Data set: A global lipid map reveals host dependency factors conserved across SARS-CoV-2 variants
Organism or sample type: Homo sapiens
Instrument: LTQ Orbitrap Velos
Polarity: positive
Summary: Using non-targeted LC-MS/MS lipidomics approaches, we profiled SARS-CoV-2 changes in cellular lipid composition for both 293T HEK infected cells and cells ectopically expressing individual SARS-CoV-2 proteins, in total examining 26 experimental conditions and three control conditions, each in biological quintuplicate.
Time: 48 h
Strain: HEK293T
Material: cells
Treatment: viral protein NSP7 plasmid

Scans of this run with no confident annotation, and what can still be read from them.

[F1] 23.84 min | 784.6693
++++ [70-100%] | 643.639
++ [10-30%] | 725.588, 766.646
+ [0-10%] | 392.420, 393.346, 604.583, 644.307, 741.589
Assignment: Best ion formula, uncertain: C46H90NO8+.

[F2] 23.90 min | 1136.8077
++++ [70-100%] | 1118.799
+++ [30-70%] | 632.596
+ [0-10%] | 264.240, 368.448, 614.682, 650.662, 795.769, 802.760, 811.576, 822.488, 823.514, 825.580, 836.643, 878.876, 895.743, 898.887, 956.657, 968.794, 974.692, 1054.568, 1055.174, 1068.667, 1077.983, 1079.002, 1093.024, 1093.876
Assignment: Best ion formula, uncertain: C60H114NO18+. Class: Sphingolipids.
Possible structures for C60H113NO18 [M+H]+ (probability): CCCCCCCCCCCCCC=CC(O)C(COC1OC(CO)C(OC2OC(CO)C(OC3OC(CO)C(O)C(O)C3O)C(O)C2O)C(O)C1O)NC(=O)CCCCCCCCCCCCCCCCCCCCCCC, p=0.30; CCCCCCCCCCCCCC=CC(O)C(COC1OC(CO)C(O)C(OC2OC(CO)C(O)C(O)C2O)C1OC1OC(CO)C(O)C(O)C1O)NC(=O)CCCCCCCCCCCCCCCCCCCCCCC, p=0.06; CCCCCCCCCCCCCC=CC(O)C(COC1OC(COC2OC(CO)C(OC3OC(CO)C(O)C(O)C3O)C(O)C2O)C(O)C(O)C1O)NC(=O)CCCCCCCCCCCCCCCCCCCCCCC, p=0.04; iGb3Cer d18:1/24:0, CCCCCCCCCCCCCC=CC(O)C(COC1OC(CO)C(OC2OC(CO)C(O)C(OC3OC(CO)C(O)C(O)C3O)C2O)C(O)C1O)NC(=O)CCCCCCCCCCCCCCCCCCCCCCC, p=0.03; other, p=0.57
Peak assignments: m/z 822.488 C40H72NO16+; m/z 956.657 C48H94NO17+ loss of C12H20O; m/z 1118.799 C60H112NO17+ loss of H2O

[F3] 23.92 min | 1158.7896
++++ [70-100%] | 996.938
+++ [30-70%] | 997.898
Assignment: Best ion formula, uncertain: C60H113NNaO18+. This ion alone may not settle the call.

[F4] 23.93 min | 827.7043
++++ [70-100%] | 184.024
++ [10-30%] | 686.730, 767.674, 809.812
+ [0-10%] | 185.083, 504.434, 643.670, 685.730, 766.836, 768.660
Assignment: Best ion formula, uncertain: C48H96N2O6P+. A better scan would help confirm this.

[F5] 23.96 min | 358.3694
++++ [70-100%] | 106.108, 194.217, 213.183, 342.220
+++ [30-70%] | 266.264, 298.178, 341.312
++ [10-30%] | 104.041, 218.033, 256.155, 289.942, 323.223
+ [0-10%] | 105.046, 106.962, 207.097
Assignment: Best ion formula, uncertain: C22H48NO2+. Some main peaks are unassigned, so the spectrum may be mixed.

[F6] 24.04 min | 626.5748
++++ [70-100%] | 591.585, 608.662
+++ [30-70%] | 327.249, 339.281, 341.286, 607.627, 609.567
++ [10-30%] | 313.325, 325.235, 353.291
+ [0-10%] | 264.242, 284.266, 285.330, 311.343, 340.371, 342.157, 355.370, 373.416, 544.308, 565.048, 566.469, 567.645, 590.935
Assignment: Best ion formula, uncertain: C38H76NO5+. A better scan would help confirm this. Some main peaks are unassigned, so the spectrum may be mixed.

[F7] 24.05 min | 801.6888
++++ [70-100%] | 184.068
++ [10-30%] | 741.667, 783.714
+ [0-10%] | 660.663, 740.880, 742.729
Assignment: Best ion formula, uncertain: C46H94N2O6P+.

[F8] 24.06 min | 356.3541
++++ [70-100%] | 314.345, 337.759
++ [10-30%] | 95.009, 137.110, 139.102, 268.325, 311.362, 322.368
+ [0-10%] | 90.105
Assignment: The ion is C22H46NO2+. Some main peaks are unassigned, so the spectrum may be mixed.
